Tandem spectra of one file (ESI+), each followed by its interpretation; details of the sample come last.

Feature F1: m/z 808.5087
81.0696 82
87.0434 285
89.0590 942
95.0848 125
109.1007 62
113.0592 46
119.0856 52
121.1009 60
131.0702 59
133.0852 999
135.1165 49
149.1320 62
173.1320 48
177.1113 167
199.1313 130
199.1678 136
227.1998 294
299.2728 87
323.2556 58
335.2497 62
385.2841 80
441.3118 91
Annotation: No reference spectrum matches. No confident formula. By mass alone: 149.1320 C11H17+, 121.1009 C9H13+, 109.1007 C8H13+, 95.0848 C7H11+, 89.0590 C4H9O2+, 87.0434 C4H7O2+, 81.0696 C6H9+. Commonly read as 89.0590 (polyethylene glycol unit), though other structures fit. Retention 11.0 min.

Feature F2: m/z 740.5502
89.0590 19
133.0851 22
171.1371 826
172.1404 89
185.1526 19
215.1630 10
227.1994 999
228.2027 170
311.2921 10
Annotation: Tentatively CCCCCCCCCCCC(=O)OCCOCCOCCOCCOCCOCCOCCOCCOCCOC(=O)CCCCCCC or a related isomer (C38H74O12, [M+NH4]+). (p = 0.52). Retention 11.1 min.
Chance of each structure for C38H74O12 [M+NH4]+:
CCCCCCCCCCCC(=O)OCCOCCOCCOCCOCCOCCOCCOCCOCCOC(=O)CCCCCCC: 0.52
CCCCCCCCCCCC(=O)OCCOCCOCCOCCOCCOCCOCCOCCOCCOC(=O)C(CC)CCCC: 0.04
none of these: 0.44
Assigned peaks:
227.1994 C14H27O2+
171.1371 C10H19O2+

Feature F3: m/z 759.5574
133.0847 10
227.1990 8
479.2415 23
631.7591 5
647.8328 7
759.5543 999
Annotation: Ion formula probably C40H80NaO11+. This ion alone may not settle the call. Retention 11.4 min.

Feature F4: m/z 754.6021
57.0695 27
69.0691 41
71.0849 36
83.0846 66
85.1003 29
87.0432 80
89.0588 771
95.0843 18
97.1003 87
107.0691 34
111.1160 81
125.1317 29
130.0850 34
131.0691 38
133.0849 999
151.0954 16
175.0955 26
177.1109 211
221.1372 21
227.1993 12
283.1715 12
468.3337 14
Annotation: C40H84NO11+; most likely C40H80O11 as [M+NH4]+. No structure assigned. (p = 0.76). Retention 11.5 min.
Chance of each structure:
CCCCCCCCC=CCCCCCCCCCCOCCOCCOCCOCCOCCOCCOCCOCCOCCOCCO as [M+NH4]+ (in silico): 0.04
CC(=CCOCCOCCOCCOCCOCCOCCOCCOCCOCCOCCO)CCCC(C)CCCC(C)CCCC(C)C as [M+NH4]+ (in silico): 0.04
CCCCCCCCCCCCCCCCCCOCCOCCOCCOCCOCCOCCOCCOCCOCCOCCOCCN as [M+H]+: 0.03
none of these: 0.89
Assigned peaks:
111.1160 C8H15+
97.1003 C7H13+
87.0432 C4H7O2+
83.0846 C6H11+
69.0691 C5H9+

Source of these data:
Source given for the study: environmental samples
Acquired on: LTQ Orbitrap Elite
Material: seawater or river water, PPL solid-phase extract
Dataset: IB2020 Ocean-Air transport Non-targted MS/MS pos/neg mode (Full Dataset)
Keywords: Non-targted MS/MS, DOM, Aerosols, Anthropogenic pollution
